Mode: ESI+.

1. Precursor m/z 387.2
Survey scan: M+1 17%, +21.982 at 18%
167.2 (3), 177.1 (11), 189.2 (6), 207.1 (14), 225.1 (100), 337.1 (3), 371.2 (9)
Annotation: Best ion formula, uncertain: C19H31O8+. The call may need more than this one scan. Observed at 29.5 min. CE 35.

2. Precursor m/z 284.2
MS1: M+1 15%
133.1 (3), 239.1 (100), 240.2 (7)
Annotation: Best ion formula, uncertain: C12H30NO6+. The call may need more than this one scan. Observed at 29.8 min. CE 35.

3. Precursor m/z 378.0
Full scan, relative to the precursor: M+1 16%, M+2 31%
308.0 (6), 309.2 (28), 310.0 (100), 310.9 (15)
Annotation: Best ion formula, uncertain: C15H17Cl3N3O2+. The selected precursor is its M+2 isotope peak. Observed at 30.1 min. CE 35.

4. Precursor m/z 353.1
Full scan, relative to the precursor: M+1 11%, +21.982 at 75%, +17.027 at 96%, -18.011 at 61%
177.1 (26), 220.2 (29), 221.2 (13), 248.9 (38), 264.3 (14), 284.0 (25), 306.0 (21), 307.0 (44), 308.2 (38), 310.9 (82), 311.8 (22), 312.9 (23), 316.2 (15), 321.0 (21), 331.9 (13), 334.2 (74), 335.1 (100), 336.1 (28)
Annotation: Best ion formula, uncertain: C25H22P+. The call may need more than this one scan. Observed at 30.4 min. CE 35.

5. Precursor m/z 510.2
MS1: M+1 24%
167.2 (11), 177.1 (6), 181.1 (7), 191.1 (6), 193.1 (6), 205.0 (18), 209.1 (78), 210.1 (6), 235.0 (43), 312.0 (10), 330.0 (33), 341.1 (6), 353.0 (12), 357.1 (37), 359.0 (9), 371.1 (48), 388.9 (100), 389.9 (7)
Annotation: Best ion formula, uncertain: C20H32NO14+. The call may need more than this one scan. Observed at 31.0 min. CE 35.

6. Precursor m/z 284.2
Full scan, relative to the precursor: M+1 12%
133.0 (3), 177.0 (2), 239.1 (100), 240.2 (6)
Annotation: Best ion formula, uncertain: C12H30NO6+. The call may need more than this one scan. Observed at 31.3 min. CE 35.

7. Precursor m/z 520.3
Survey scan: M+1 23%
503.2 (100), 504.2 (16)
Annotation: Best ion formula, uncertain: C22H50NO12+. The call may need more than this one scan. Observed at 32.0 min. CE 35.

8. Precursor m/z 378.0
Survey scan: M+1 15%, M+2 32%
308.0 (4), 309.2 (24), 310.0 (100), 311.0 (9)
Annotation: Best ion formula, uncertain: C15H17Cl3N3O2+. The selected precursor is its M+2 isotope peak. Observed at 32.1 min. CE 35.

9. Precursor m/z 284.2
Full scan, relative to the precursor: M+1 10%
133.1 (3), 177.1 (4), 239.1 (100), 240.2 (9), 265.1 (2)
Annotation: Best ion formula, uncertain: C12H30NO6+. The call may need more than this one scan. Observed at 32.6 min. CE 35.
Possible structures for C12H26O6 [M+NH4]+ (probability): 0.38 3,6,9,12,15-Pentaoxaheptadecan-1-ol, CCOCCOCCOCCOCCOCCO; 0.62 something else

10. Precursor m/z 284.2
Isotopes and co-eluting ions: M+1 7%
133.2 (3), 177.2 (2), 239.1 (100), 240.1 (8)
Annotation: Best ion formula, uncertain: C12H30NO6+. The call may need more than this one scan. Observed at 33.5 min. CE 35.

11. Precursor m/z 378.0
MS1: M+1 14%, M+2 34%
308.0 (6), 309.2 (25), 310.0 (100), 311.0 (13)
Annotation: Best ion formula, uncertain: C15H17Cl3N3O2+. The selected precursor is its M+2 isotope peak. Observed at 34.5 min. CE 35.

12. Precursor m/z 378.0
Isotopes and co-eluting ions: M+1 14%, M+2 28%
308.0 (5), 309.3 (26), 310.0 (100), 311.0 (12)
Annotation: Best ion formula, uncertain: C15H17Cl3N3O2+. The selected precursor is its M+2 isotope peak. Observed at 36.2 min. CE 35.

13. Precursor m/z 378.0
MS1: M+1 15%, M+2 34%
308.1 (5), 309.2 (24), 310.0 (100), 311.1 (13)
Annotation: Best ion formula, uncertain: C15H17Cl3N3O2+. The selected precursor is its M+2 isotope peak. Observed at 37.2 min. CE 35.

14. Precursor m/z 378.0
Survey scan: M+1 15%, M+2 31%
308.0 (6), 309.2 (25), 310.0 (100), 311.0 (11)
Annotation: Likely Prochloraz, CCCN(CCOc1c(Cl)cc(Cl)cc1Cl)C(=O)n1ccnc1 (C15H16Cl3N3O2, [M+H]+). The selected precursor is its M+2 isotope peak. Observed at 46.5 min. CE 35.

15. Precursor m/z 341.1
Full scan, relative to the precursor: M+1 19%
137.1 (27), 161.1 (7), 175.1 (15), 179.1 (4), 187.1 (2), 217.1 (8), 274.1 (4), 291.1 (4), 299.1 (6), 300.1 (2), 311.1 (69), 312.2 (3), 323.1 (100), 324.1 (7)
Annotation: Best ion formula, uncertain: C20H21O5+. The call may need more than this one scan. Observed at 46.9 min. CE 35.

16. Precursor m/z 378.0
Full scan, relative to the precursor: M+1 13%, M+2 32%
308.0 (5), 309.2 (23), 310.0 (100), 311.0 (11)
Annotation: Best ion formula, uncertain: C15H17Cl3N3O2+. The selected precursor is its M+2 isotope peak. Observed at 47.6 min. CE 35.

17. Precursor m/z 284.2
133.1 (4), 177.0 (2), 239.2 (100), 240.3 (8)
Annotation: Best ion formula, uncertain: C12H30NO6+. The call may need more than this one scan. Observed at 48.1 min. CE 35.

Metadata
Species named by the depositors: Lotus japonicus
Acquired on: LTQ-FT (Thermo Fisher Scientific)
Run details: ecotype: MG-20; tissue: stem; organism: Lotus japonicus
Project: Metabolic profiling of flavonoids in Lotus japonicus
Accession: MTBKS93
